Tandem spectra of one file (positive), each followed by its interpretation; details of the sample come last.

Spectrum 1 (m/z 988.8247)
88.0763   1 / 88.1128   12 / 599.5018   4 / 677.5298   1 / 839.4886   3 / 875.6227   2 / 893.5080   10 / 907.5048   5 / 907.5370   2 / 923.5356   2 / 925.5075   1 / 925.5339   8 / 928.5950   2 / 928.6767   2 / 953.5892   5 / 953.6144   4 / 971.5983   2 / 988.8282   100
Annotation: Ion formula probably C64H110NO6+. A better scan would help confirm this. Observed at 594 s.

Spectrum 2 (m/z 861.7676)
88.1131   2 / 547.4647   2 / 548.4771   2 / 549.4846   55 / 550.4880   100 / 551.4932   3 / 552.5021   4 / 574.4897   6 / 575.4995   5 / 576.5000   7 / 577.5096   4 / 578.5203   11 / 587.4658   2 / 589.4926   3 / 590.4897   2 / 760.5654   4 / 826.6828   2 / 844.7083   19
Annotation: Ion formula probably C54H102NO6+. The selected precursor is its M+1 isotope peak. Observed at 584 s.

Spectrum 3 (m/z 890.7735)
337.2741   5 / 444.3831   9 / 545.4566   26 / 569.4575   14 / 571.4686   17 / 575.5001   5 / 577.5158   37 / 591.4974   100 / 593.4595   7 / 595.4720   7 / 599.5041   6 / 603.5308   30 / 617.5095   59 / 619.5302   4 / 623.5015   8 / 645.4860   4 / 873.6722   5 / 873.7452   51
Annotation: The ion is C55H104NO7+. A better scan would help confirm this. Observed at 579 s.

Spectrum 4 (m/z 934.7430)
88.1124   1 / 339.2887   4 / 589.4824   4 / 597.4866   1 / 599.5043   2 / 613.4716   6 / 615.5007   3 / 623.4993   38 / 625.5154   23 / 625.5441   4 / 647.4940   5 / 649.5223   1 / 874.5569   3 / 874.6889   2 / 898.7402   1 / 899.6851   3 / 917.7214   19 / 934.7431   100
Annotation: Ion formula probably C59H100NO7+. Likely class: Glycerolipids. (p = 0.89). Observed at 576 s.
Fragment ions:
- 339.2887 = C21H39O3+
- 589.4824 = C37H65O5+
- 613.4716 = C38H63NO5+•
- 615.5007 = C39H67O5+
- 625.5154 = C41H69O4+
- 647.4940 = C42H65NO4+•
- 874.6889 = C56H92NO6+ (loss of C3H8O)
- 917.7214 = C59H97O7+ (loss of NH3)
- 934.7431 = C59H100NO7+ (precursor)

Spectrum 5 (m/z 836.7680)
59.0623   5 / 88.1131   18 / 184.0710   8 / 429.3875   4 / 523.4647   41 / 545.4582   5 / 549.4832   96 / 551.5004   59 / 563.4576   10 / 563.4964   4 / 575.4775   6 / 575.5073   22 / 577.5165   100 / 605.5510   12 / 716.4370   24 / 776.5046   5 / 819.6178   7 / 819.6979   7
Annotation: Ion formula probably C52H102NO6+. Likely class: Glycerolipids. A better scan would help confirm this. (p = 0.79). Observed at 593 s.
Fragment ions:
- 551.5004 = C35H67O4+
- 577.5165 = C37H69O4+
- 605.5510 = C39H73O4+

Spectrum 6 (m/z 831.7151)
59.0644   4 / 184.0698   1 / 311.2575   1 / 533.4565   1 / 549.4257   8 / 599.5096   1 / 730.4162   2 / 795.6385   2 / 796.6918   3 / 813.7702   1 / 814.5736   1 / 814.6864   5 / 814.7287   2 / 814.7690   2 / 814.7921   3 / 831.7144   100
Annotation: Ion formula probably C51H95N2O6+. Another ion of the same compound would help confirm this. Observed at 584 s.

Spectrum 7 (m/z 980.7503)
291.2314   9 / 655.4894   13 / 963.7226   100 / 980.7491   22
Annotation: Ion formula probably C58H103NNaO9+. Another ion of the same compound would help confirm this. (p = 0.72). Observed at 582 s.
Fragment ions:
- 963.7226 = C58H100NaO9+ (loss of NH3)
- 980.7491 = C58H103NNaO9+ (precursor)

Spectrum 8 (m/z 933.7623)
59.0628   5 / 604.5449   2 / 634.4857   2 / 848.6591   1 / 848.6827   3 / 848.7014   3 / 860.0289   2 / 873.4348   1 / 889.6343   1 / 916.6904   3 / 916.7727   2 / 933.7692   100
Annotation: Ion formula probably C59H101N2O6+. Another ion of the same compound would help confirm this. Observed at 586 s.

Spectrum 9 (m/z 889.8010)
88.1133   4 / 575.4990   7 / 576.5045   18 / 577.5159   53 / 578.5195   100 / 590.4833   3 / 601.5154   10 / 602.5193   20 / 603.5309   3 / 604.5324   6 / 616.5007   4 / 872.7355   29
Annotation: The ion is C56H106NO6+. The selected precursor is its M+1 isotope peak. Observed at 598 s.

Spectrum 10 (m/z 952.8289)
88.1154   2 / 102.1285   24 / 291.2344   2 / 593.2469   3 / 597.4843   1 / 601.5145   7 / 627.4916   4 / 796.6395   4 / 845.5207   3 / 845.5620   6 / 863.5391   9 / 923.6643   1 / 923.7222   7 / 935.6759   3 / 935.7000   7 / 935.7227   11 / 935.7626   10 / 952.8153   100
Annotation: The ion is C61H110NO6+. Observed at 594 s.

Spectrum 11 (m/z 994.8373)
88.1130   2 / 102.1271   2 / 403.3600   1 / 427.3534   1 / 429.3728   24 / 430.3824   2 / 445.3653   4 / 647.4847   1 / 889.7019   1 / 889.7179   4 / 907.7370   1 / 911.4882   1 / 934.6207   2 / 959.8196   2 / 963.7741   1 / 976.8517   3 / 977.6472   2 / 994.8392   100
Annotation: Low-mass fragments fit 102.1271 C6H16N+, 88.1130 C5H14N+. Observed at 579 s.

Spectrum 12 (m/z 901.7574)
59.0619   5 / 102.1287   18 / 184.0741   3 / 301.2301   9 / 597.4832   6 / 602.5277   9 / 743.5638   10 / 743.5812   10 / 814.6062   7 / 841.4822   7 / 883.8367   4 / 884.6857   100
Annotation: The ion is C55H101N2O7+. Another ion of the same compound would help confirm this. Observed at 586 s.

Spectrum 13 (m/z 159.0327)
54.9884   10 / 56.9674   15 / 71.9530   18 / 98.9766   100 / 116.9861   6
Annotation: Likely inorganic or metal-containing ion. (p = 0.80). Observed at 582 s.

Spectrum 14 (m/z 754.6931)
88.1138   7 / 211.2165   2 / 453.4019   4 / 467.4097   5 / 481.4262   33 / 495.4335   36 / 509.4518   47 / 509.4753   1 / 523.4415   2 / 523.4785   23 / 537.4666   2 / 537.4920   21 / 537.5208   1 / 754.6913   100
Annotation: The ion is C46H92NO6+. A better scan would help confirm this. Observed at 595 s.

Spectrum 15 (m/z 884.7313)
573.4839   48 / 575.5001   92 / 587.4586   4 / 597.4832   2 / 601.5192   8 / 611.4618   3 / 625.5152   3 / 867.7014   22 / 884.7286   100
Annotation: Ion formula probably C55H98NO7+. Observed at 576 s.
Fragment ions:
- 575.5001 = C37H67O4+
- 601.5192 = C39H69O4+
- 884.7286 = C55H98NO7+ (precursor)

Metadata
Species: Homo sapiens
Clinical group: metabolic syndrome
Time: visit 4
Material: plasma
Data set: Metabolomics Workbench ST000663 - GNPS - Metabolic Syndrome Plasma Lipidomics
